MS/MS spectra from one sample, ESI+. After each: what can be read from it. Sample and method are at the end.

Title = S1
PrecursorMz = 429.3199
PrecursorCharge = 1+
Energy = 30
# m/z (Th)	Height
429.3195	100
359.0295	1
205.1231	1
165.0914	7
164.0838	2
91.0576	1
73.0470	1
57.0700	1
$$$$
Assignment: Reads as siloxane background ion. This scan alone may not settle the call. RT = 7.4 min

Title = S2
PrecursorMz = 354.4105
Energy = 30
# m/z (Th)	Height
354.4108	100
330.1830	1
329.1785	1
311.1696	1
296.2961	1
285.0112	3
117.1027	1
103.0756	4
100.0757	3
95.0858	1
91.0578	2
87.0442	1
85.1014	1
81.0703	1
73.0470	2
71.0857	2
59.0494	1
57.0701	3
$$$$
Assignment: Reads as siloxane background ion. RT = 7.4 min

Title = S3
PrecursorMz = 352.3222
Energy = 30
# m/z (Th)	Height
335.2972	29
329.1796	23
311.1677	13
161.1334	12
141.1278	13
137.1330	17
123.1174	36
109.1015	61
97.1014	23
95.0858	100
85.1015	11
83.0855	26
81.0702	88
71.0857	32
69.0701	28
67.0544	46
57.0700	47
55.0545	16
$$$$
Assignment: Likely formula C22H38O2 ([M+NH4]+, ion C22H42NO2+). Likely class: Fatty Acyls. RT = 7.4 min.
Assigned peaks: 161.1334 C12H17+; 141.1278 C9H17O+; 137.1330 C10H17+; 123.1174 C9H15+; 109.1015 C8H13+; 97.1014 C7H13+; 95.0858 C7H11+; 85.1015 C6H13+; 83.0855 C6H11+; 81.0702 C6H9+; 71.0857 C5H11+; 69.0701 C5H9+; 67.0544 C5H7+; 57.0700 C4H9+; 55.0545 C4H7+

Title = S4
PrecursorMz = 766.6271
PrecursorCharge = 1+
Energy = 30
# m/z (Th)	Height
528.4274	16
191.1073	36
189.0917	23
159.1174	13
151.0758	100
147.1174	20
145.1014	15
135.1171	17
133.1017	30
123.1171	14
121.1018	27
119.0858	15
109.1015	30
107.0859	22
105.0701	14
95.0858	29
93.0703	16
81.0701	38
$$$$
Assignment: Low-mass fragments fit 159.1174 C12H15+, 151.0758 C9H11O2+, 147.1174 C11H15+, 145.1014 C11H13+, 135.1171 C10H15+, 133.1017 C10H13+, 123.1171 C9H15+, 121.1018 C9H13+, 119.0858 C9H11+, 109.1015 C8H13+, 107.0859 C8H11+, 105.0701 C8H9+, 95.0858 C7H11+, 93.0703 C7H9+, 81.0701 C6H9+. RT = 7.4 min

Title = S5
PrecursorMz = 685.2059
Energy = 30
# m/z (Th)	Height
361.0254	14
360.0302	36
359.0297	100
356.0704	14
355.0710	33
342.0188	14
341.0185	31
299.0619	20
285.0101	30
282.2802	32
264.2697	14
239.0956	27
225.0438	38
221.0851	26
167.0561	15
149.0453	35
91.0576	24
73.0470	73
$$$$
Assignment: Reads as siloxane background ion. The spectrum may be mixed. RT = 7.4 min

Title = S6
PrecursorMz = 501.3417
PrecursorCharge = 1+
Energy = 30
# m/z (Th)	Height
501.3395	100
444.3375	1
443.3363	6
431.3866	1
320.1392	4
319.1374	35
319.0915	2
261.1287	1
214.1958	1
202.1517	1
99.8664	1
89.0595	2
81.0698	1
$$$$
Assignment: Ion formula probably C25H50NaO8+. RT = 7.4 min.
Assigned peaks: 501.3395 C25H50NaO8+ precursor; 443.3363 C23H48NaO6+ (loss of C2H2O2); 319.1374 C12H24NaO8+; 89.0595 C4H9O2+
Chance of each structure for C25H50O8 [M+Na]+: CCCCCCCCCCCCCOCCOCCOCCOCCOCCOCC(=O)O, p=48%; not listed, p=52%

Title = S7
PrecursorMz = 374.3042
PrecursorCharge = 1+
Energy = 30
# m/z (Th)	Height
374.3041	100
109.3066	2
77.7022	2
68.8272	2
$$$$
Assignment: Ion formula C22H41NNaO2+; adduct and structure open. Another ion of the same compound would help confirm this. RT = 7.4 min

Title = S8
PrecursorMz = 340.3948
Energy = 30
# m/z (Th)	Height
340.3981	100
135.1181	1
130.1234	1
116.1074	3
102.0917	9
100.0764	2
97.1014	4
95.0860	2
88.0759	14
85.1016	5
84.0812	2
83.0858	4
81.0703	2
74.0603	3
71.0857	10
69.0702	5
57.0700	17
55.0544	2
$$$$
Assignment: Ion formula C23H50N+; adduct and structure open. Likely class: Organonitrogen compounds. This scan alone may not settle the call. The spectrum may be mixed. RT = 7.4 min.
Assigned peaks: 340.3981 C23H50N+ precursor; 97.1014 C7H13+; 85.1016 C6H13+; 83.0858 C6H11+; 71.0857 C5H11+; 69.0702 C5H9+; 57.0700 C4H9+; 55.0544 C4H7+

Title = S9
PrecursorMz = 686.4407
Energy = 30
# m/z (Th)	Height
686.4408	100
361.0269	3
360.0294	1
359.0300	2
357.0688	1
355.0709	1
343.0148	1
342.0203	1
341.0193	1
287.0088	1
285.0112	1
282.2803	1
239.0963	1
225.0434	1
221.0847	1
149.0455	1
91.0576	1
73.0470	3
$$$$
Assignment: Reads as siloxane background ion. RT = 7.4 min

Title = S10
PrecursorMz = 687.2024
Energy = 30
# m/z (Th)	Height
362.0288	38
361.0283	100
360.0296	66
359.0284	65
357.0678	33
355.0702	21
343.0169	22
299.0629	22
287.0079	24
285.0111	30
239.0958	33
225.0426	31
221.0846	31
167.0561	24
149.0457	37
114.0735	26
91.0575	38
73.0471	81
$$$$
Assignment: Reads as siloxane background ion. The spectrum may be mixed. RT = 7.4 min

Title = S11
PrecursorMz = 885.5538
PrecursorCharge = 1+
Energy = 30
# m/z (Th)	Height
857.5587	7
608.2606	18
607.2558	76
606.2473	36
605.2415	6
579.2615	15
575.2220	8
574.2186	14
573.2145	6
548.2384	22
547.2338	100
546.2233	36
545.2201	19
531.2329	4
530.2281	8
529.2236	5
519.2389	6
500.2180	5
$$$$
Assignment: Ion formula probably C55H73N4O6+. RT = 7.4 min

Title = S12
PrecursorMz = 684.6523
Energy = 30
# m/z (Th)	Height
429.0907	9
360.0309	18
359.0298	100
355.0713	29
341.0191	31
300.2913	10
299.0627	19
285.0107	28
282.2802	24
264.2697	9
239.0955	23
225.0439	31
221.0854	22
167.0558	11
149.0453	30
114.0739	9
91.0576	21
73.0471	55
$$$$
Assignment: Ion formula probably C42H86NO5+. Some main peaks are unassigned, so the spectrum may be mixed. The spectrum may be mixed. RT = 7.4 min

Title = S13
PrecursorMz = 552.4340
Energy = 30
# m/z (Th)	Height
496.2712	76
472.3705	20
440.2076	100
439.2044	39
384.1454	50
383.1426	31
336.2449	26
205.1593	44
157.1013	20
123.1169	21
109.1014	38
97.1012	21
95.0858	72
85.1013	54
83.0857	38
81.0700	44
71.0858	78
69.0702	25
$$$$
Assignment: Low-mass fragments fit 157.1013 C12H13+, 123.1169 C9H15+, 109.1014 C8H13+, 97.1012 C7H13+, 95.0858 C7H11+, 85.1013 C6H13+, 83.0857 C6H11+, 81.0700 C6H9+, 71.0858 C5H11+, 69.0702 C5H9+. RT = 7.4 min

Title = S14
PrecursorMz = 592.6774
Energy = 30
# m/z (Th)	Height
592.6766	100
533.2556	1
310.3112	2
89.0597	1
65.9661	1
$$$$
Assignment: Reads as siloxane background ion. This scan alone may not settle the call. RT = 7.4 min

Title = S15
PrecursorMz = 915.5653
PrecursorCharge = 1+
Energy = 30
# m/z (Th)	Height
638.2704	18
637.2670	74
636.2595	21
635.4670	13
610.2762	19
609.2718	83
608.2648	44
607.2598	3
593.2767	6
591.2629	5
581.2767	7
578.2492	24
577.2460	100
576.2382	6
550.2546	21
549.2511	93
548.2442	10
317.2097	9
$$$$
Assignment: Ion formula probably C56H75N4O7+. RT = 7.5 min.
Assigned peaks: 637.2670 C36H37N4O7+; 636.2595 C36H36N4O7+•; 635.4670 C39H61N3O4+•; 609.2718 C35H37N4O6+; 593.2767 C35H37N4O5+; 591.2629 C35H35N4O5+; 581.2767 C34H37N4O5+; 577.2460 C34H33N4O5+; 549.2511 C33H33N4O4+; 548.2442 C35H34NO5+

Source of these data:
Instrument: Thermo Orbitrap Exploris 120
Group: thermophile
Treatment: thermophilic isolate inoculated, 55 C for 48 hours
Material: sterilized milk culture
Method: positive ion mode
Strain: isolate FR1
Sample: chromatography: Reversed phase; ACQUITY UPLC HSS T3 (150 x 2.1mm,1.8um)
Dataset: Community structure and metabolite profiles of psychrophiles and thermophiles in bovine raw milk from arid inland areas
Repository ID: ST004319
